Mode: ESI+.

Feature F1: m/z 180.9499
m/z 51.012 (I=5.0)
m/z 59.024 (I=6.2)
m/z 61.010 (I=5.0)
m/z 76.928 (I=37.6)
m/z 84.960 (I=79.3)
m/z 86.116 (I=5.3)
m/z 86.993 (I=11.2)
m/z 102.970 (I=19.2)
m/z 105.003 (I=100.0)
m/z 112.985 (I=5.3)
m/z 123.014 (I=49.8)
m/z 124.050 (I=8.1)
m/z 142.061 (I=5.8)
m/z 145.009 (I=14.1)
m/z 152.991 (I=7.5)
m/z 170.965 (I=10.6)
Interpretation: No confident match or formula. Retention time: 2.3 min.

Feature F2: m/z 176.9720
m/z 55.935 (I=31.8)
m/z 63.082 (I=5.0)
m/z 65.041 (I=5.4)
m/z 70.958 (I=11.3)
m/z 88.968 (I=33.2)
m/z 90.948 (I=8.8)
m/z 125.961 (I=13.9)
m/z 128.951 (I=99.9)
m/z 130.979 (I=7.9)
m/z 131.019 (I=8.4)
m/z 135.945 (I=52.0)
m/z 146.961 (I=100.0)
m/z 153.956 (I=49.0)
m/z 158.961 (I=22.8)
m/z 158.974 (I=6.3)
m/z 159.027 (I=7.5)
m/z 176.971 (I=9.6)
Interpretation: Reads as inorganic or metal-containing ion. Confidence 0.80. Retention time: 3.0 min.

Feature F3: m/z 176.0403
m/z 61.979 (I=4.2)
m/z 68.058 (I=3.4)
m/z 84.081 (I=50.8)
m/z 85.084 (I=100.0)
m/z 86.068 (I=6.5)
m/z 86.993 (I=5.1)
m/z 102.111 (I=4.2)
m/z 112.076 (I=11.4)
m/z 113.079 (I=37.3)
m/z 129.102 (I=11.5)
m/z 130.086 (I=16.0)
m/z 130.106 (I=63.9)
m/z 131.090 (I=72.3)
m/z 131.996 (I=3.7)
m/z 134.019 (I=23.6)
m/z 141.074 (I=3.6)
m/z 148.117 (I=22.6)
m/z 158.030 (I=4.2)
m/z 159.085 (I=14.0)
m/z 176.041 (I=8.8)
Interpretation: No confident match or formula. Retention time: 1.9 min.

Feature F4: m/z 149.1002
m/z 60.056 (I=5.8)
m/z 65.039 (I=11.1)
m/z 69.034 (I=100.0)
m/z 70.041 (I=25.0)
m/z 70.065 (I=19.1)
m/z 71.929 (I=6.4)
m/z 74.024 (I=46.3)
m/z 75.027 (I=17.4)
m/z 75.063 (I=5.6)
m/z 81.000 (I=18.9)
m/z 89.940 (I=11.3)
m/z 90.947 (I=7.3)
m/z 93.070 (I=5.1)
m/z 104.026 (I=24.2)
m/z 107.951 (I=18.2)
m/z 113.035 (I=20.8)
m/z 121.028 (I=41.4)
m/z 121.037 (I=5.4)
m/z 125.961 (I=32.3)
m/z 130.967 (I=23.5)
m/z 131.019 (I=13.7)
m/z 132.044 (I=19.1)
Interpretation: No annotation. Retention time: 2.7 min.

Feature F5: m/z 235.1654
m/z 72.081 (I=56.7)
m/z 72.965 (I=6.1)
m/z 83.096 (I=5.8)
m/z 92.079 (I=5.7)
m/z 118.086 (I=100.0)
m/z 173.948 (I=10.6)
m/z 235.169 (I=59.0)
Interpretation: Possibly a dimer of the ion at 118.086. Formula candidates: C10H23N2O4+ 0.10. Fragments with one fitting formula: 118.086 C5H12NO2+, 72.081 C4H10N+. Retention time: 2.6 min.

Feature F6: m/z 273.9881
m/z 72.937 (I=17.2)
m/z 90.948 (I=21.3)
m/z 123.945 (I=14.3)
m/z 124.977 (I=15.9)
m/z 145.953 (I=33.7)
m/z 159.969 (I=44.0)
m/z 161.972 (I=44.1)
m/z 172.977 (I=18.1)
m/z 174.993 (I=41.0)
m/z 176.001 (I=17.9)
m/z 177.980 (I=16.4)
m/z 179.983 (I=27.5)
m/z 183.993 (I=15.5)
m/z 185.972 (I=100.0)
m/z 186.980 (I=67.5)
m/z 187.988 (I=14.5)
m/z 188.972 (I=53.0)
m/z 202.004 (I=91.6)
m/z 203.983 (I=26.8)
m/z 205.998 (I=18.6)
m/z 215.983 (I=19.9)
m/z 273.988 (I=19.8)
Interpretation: Reads as inorganic or metal-containing ion. Confidence 0.65. Retention time: 2.4 min.

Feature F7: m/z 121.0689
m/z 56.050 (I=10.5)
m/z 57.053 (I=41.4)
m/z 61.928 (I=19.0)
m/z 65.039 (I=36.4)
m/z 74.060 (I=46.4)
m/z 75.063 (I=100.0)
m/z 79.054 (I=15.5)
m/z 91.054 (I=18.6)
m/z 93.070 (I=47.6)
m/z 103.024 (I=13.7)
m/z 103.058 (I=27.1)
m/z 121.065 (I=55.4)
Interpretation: The ion is C4H10NO3+. What was isolated is the M+1 isotope of that ion. Retention time: 2.7 min.

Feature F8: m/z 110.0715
m/z 56.050 (I=6.5) <C3H6N+>
m/z 67.042 (I=2.0)
m/z 81.045 (I=3.1) <C4H5N2+>
m/z 82.065 (I=8.7)
m/z 83.060 (I=47.4) <C4H7N2+>
m/z 93.045 (I=28.5) <C5H5N2+>
m/z 105.003 (I=2.3)
m/z 110.071 (I=100.0) <C5H8N3+ (precursor)>
Interpretation: Ion C5H8N3+, likely [M+H]+ of C5H7N3; structure open. Confidence 0.90. Retention time: 1.9 min.
Ranked candidates for C5H7N3 [M+H]+: 2-(1H-imidazol-5-yl)ethenamine, NC=Cc1cnc[nH]1 (0.07); 3,4-diaminopyridine, N=c1cc[nH]cc1N (0.04); other (0.89)

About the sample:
Sample origin: Homo sapiens
Material: serum
Method: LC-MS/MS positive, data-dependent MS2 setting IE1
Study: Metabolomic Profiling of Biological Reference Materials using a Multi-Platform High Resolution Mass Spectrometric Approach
